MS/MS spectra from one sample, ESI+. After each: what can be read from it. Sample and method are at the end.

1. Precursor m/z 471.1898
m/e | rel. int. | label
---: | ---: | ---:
239.0820 | 100 | C14H11N2O2+
240.0888 | 51 | C14H12N2O2+•
241.0964 | 18 | C14H13N2O2+
251.0820 | 25 | C15H11N2O2+
252.0880 | 8 | 
254.1053 | 4 | 
351.1137 | 6 | C23H15N2O2+
369.1244 | 9 | C23H17N2O3+
453.1822 | 6 | C28H25N2O4+ (loss of H2O)
471.1927 | 13 | C28H27N2O5+ precursor
Likely formula C28H26N2O5 ([M+H]+, ion C28H27N2O5+). Estimated probability 0.74. RT = 19.6 min

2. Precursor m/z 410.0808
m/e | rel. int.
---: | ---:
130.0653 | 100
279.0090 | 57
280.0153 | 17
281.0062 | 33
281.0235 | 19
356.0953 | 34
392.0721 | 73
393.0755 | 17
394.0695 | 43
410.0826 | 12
Neutral losses: H2O to 392.0721. Fragments with one fitting formula: 130.0653 C9H8N+. Often a marker: 130.0653 (indole methylene); isomers are possible. RT = 19.6 min

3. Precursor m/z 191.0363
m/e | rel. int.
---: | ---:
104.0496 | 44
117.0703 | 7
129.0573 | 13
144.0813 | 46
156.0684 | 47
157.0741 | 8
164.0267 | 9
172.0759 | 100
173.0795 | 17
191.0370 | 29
Composition C10H8ClN2+; not identified further. Much of the strong signal is not assigned to this ion. RT = 19.7 min

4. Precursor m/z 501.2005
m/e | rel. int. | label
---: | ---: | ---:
105.0700 | 17 | C8H9+
249.0664 | 44 | C15H9N2O2+
261.0663 | 29 | C16H9N2O2+
291.0770 | 46 | C17H11N2O3+
419.1759 | 15 | C28H23N2O2+ (loss of CH6O4)
437.1868 | 48 | C28H25N2O3+ (loss of CH2O2 + H2O)
447.1710 | 100 | C29H23N2O3+ (loss of 3 H2O)
448.1743 | 31 | 
465.1813 | 92 | C29H25N2O4+ (loss of 2 H2O)
466.1847 | 30 | 
Likely formula C29H28N2O6 ([M+H]+, ion C29H29N2O6+). Estimated probability 0.87. RT = 19.7 min

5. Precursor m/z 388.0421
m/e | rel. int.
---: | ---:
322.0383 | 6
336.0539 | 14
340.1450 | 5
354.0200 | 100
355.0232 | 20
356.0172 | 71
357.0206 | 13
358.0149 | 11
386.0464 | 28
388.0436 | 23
Best ion formula, uncertain: C19H14Cl2N3O2+. The selected precursor is its M+2 isotope peak. Estimated probability 0.63. RT = 19.7 min

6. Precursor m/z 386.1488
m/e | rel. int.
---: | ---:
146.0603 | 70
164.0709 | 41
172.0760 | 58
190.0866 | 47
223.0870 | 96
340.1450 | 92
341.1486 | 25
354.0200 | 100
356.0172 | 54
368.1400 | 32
Probably not a sample metabolite as such: calcium adduct ion, CaC16H28NO7+. Estimated probability 0.69. RT = 19.8 min

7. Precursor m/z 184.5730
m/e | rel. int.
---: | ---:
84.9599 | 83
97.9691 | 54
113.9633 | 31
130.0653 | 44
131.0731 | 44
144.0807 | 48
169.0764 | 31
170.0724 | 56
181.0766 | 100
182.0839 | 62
Unknown. RT = 19.8 min

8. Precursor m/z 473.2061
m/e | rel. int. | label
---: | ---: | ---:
221.0715 | 24 | C14H9N2O+
235.0872 | 38 | C15H11N2O+
236.0948 | 72 | C15H12N2O+•
237.0990 | 15 | 
239.0821 | 100 | C14H11N2O2+
240.0894 | 86 | C14H12N2O2+•
241.0964 | 33 | C14H13N2O2+
437.1869 | 35 | C28H25N2O3+ (loss of 2 H2O)
455.1976 | 38 | C28H27N2O4+ (loss of H2O)
473.2081 | 37 | C28H29N2O5+ precursor
Likely formula C28H28N2O5 ([M+H]+, ion C28H29N2O5+). Estimated probability 0.79. RT = 19.9 min

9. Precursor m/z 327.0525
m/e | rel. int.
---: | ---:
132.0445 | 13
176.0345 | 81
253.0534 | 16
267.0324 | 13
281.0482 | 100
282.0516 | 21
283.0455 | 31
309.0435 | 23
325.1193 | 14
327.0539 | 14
Neutral losses: H2O to 309.0435, CH2O2 to 281.0482, C2H4O2 to 267.0324, C2H2O3 to 253.0534. RT = 19.9 min

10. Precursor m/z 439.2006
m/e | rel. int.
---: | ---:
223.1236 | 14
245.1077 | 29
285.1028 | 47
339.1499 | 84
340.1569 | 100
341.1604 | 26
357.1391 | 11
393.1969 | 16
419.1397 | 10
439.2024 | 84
Neutral losses: CH2O2 to 393.1969. Formula candidates: C20H31N4O5S+ 0.20. RT = 19.9 min

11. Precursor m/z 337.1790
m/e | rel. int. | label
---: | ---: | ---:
91.0548 | 9 | C7H7+
137.0603 | 9 | C8H9O2+
145.0647 | 15 | C10H9O+
161.0601 | 11 | C10H9O2+
163.0755 | 100 | C10H11O2+
164.0788 | 14 | 
250.0997 | 16 | C17H14O2+•
251.1065 | 13 | C17H15O2+ (loss of C5H10O)
335.1082 | 29 | 
337.1806 | 16 | C22H25O3+ precursor
Likely formula C22H24O3 ([M+H]+, ion C22H25O3+). Estimated probability 0.78. RT = 19.9 min

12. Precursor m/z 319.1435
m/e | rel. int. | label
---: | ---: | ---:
83.0856 | 37 | C6H11+
237.0663 | 100 | C14H9N2O2+ (loss of C6H10)
238.0698 | 15 | 
261.1028 | 16 | C17H13N2O+ (loss of C3H6O)
262.1064 | 3 | 
283.1239 | 4 | C20H15N2+ (loss of 2 H2O)
286.1100 | 3 | 
301.1340 | 21 | C20H17N2O+ (loss of H2O)
302.1378 | 5 | 
319.1448 | 4 | C20H19N2O2+ precursor
Tentatively O=C1c2ccccc2-c2onc3ccc(NCC4CCCC4)c1c23 or a related isomer (C20H18N2O2, [M+H]+). Estimated probability 0.50. RT = 20.0 min

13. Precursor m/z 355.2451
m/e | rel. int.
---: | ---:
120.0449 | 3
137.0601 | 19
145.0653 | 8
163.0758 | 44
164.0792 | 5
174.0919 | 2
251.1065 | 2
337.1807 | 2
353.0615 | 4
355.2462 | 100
Formula candidates: C20H35O5+ 0.10. RT = 20.0 min

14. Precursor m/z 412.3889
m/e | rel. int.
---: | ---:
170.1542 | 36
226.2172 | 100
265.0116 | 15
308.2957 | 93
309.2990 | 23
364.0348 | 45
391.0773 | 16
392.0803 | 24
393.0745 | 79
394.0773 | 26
Composition C24H50N3O2+; not identified further. A better scan would help confirm this. Much of the strong signal is not assigned to this ion. RT = 20.0 min

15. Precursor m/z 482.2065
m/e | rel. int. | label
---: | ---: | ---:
197.0715 | 22 | C12H9N2O+
207.0558 | 12 | C13H7N2O+
209.0714 | 67 | C13H9N2O+
225.0662 | 18 | C13H9N2O2+
235.0507 | 32 | 
251.0820 | 12 | C15H11N2O2+
253.0614 | 37 | C14H9N2O3+
324.1137 | 100 | C21H14N3O+
325.1173 | 24 | 
326.1292 | 21 | C21H16N3O+
Likely formula C29H27N3O4 ([M+H]+, ion C29H28N3O4+). Estimated probability 0.77. RT = 20.1 min

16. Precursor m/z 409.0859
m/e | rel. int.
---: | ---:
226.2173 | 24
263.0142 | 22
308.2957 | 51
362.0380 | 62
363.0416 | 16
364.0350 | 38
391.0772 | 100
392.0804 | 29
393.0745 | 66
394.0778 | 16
Neutral losses: H2O to 391.0772. RT = 20.1 min

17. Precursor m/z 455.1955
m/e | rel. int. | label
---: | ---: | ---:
174.0918 | 15 | C11H12NO+
192.1023 | 24 | C11H14NO2+
223.0870 | 100 | C14H11N2O+
224.0943 | 86 | C14H12N2O+•
225.1016 | 34 | C14H13N2O+
235.0869 | 21 | C15H11N2O+
288.0772 | 22 | C19H12O3+•
324.0541 | 39 | 
353.1290 | 24 | C23H17N2O2+
455.1973 | 53 | C28H27N2O4+ precursor
Best ion formula, uncertain: C28H27N2O4+. Another ion of the same compound would help confirm this. Estimated probability 0.56. RT = 20.1 min

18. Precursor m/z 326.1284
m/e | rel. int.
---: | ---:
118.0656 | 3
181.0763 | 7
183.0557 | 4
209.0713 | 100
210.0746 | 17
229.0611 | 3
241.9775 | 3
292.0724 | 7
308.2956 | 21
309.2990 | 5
Formula candidates: C21H16N3O+ 0.13. RT = 20.1 min

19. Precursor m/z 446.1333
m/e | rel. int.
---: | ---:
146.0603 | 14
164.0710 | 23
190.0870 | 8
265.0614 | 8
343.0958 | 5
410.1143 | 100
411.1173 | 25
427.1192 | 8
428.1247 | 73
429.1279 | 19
Neutral losses: H2O to 428.1247, 2 H2O to 410.1143. Formula candidates: C21H21FN3O7+ 0.09. RT = 20.2 min

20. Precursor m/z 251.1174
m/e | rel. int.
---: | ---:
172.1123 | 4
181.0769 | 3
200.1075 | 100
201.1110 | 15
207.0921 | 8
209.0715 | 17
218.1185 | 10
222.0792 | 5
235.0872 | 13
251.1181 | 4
Best ion formula, uncertain: C16H15N2O+. RT = 20.2 min

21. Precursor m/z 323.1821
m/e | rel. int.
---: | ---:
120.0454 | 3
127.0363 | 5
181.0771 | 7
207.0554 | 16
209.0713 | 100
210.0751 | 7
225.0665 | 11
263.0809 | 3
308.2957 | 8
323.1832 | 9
No confident match or formula. RT = 20.4 min

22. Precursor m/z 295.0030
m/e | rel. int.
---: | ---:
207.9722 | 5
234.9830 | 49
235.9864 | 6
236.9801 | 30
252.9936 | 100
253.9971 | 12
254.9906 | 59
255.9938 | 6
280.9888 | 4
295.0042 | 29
Neutral losses: C2H2O to 252.9936, C2H4O2 to 234.9830. RT = 20.5 min

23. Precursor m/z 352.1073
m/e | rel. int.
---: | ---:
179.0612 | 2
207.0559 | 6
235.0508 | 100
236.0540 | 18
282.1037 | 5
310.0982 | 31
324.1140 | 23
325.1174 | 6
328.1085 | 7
Neutral losses: CO to 324.1140, C2H2O to 310.0982. Formula candidates: C22H14N3O2+ 0.40. RT = 20.5 min

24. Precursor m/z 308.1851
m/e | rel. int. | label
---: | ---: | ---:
69.0699 | 10 | C5H9+
83.0857 | 3 | 
93.0700 | 3 | 
97.0651 | 3 | 
107.0859 | 3 | 
120.0446 | 100 | C7H6NO+
121.0480 | 8 | 
135.1174 | 6 | C10H15+
138.0553 | 13 | C7H8NO2+
197.0713 | 5 | 
Best ion formula, uncertain: C17H26NO4+. Estimated probability 0.65. RT = 20.5 min

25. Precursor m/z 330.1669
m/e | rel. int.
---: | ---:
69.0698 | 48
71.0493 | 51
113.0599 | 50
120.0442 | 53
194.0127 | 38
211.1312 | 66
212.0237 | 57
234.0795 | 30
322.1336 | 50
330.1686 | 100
Likely formula C17H25NO4 ([M+Na]+, ion C17H25NNaO4+). RT = 20.6 min

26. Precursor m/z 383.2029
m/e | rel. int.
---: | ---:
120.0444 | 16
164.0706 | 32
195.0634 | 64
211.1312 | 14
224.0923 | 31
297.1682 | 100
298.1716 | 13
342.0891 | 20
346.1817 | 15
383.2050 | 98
Probably not a sample metabolite as such: calcium adduct ion, CaC18H35N2O2S+. Estimated probability 0.59. RT = 20.6 min

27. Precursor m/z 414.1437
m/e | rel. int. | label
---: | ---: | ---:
146.0604 | 41 | C9H8NO+
188.0708 | 26 | C11H10NO2+
197.0713 | 48 | C12H9N2O+
200.0712 | 26 | C12H10NO2+
206.0816 | 100 | C11H12NO3+
207.0848 | 14 | 
209.0715 | 58 | C13H9N2O+
210.0750 | 7 | 
218.0817 | 14 | C12H12NO3+
235.0870 | 17 | C15H11N2O+
Best ion formula, uncertain: C24H20N3O4+. Estimated probability 0.65. RT = 20.7 min

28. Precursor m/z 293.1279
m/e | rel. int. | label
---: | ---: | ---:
95.0856 | 30 | C7H11+
113.0962 | 100 | 
144.0445 | 19 | C9H6NO+
204.0688 | 19 | C14H8N2+•
209.0715 | 60 | C13H9N2O+ (loss of C5H8O)
232.0636 | 40 | C15H8N2O+•
252.9934 | 32 | 
272.1649 | 49 | 
273.1689 | 47 | 
275.1190 | 19 | C18H15N2O+ (loss of H2O)
Best ion formula, uncertain: C18H17N2O2+. Estimated probability 0.60. RT = 20.7 min.
Ranked candidates for C18H16N2O2 [M+H]+: 29% Endophenazine A, CC(C)=CCc1cccc2nc3cccc(C(=O)O)c3nc12; 11% 6-(3-Methyl-2-butenyl)-1-phenazinecarboxylic acid, CC(C)=CCc1cccc2nc3c(C(=O)O)cccc3nc12; 60% other

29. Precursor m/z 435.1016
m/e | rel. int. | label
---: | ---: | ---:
143.0859 | 31 | C11H11+
167.0860 | 62 | C13H11+
236.9988 | 21 | C11H7Cl2N2+
274.0065 | 33 | 
275.0140 | 47 | C14H9Cl2N2+
277.0112 | 29 | 
289.0298 | 35 | C15H11Cl2N2+
417.0928 | 100 | C25H19Cl2N2+ (loss of H2O)
418.0961 | 29 | 
419.0902 | 68 | 
Likely formula C25H20Cl2N2O ([M+H]+, ion C25H21Cl2N2O+). Estimated probability 0.78. RT = 20.8 min

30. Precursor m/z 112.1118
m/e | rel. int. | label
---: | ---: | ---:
58.0652 | 12 | C3H8N+ (loss of C4H6)
68.0496 | 9 | C4H6N+ (loss of C3H8)
70.0651 | 53 | C4H8N+ (loss of C3H6)
72.9366 | 4 | 
79.0544 | 5 | 
81.0700 | 10 | C6H9+ (loss of CH5N)
82.0652 | 4 | C5H8N+ (loss of C2H6)
84.0811 | 7 | C5H10N+ (loss of C2H4)
110.0962 | 3 | 
112.1125 | 100 | C7H14N+ precursor
Likely formula C7H13N ([M+H]+, ion C7H14N+). Estimated probability 0.86. RT = 20.9 min

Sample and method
Source: Pseudomonas aurantiaca
Instrument: maXis
Preparation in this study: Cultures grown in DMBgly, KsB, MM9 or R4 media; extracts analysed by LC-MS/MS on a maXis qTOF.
Strain: PB-St2
Project: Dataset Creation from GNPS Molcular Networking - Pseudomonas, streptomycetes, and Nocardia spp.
